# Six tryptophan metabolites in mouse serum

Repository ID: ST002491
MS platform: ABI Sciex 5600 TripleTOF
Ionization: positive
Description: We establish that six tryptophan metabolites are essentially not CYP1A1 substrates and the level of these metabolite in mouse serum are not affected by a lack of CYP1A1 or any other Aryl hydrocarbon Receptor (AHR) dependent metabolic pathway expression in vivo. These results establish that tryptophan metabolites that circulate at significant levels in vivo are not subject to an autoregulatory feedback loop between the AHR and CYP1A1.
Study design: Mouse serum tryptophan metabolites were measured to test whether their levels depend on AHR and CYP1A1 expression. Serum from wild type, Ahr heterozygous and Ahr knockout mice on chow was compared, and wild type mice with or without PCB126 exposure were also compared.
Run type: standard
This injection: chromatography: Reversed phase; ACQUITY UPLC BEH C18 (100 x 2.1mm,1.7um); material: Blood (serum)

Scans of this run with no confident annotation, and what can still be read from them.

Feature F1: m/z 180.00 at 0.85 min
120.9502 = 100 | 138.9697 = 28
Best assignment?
Likely inorganic or metal-containing ion. A better scan would help confirm this. (p = 0.78)

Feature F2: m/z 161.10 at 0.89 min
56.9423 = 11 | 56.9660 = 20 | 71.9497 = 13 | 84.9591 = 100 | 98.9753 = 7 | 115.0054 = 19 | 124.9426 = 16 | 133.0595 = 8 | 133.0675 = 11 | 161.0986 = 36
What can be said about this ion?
Likely inorganic or metal-containing ion. A better scan would help confirm this. (p = 0.78)

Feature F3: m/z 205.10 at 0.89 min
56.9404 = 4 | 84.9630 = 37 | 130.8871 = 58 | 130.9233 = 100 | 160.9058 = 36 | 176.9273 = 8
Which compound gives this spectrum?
Likely inorganic or metal-containing ion. A better scan would help confirm this. (p = 0.78)

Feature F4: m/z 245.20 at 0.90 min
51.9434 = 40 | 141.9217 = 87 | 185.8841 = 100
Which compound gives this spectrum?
Likely inorganic or metal-containing ion. A better scan would help confirm this. (p = 0.78)

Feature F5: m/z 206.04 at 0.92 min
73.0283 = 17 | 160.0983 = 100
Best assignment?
Likely inorganic or metal-containing ion. A better scan would help confirm this. (p = 0.78)

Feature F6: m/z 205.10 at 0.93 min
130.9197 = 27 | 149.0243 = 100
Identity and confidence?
Likely inorganic or metal-containing ion. A better scan would help confirm this. (p = 0.78)

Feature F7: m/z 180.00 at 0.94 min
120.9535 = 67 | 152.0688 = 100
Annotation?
Likely inorganic or metal-containing ion. A better scan would help confirm this. (p = 0.78)

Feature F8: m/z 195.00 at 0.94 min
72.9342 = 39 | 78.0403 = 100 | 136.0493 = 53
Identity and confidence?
Likely inorganic or metal-containing ion. A better scan would help confirm this. (p = 0.78)

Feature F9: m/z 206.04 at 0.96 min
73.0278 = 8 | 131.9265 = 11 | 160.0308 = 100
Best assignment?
Likely inorganic or metal-containing ion. A better scan would help confirm this. (p = 0.78)

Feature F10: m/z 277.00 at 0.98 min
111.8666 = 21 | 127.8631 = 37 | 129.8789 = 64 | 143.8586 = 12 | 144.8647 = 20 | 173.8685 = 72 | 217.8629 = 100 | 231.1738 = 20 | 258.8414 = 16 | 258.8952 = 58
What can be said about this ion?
Likely inorganic or metal-containing ion. (p = 0.80)

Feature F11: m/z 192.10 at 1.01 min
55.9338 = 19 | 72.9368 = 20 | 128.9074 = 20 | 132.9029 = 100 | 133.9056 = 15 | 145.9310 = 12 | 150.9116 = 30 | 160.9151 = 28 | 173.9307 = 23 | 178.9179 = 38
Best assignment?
Likely inorganic or metal-containing ion. (p = 0.80) The spectrum may be mixed.

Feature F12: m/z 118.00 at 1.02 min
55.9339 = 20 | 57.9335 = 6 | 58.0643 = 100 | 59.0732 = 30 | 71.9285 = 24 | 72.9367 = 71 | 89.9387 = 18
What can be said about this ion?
Likely inorganic or metal-containing ion. (p = 0.80)

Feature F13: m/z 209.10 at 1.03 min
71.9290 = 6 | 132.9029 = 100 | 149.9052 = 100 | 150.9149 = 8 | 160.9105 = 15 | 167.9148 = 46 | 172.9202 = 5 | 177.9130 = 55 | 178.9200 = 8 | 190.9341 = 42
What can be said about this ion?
Likely inorganic or metal-containing ion. (p = 0.80)

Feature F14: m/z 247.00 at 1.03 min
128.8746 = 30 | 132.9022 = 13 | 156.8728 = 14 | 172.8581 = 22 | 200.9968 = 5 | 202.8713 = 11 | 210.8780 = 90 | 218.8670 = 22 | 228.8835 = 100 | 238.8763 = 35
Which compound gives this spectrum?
Likely inorganic or metal-containing ion. (p = 0.80)

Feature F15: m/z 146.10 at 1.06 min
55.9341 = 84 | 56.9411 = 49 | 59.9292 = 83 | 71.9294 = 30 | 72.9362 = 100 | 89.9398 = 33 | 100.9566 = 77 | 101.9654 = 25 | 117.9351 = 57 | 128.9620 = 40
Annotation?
Likely inorganic or metal-containing ion. (p = 0.80)
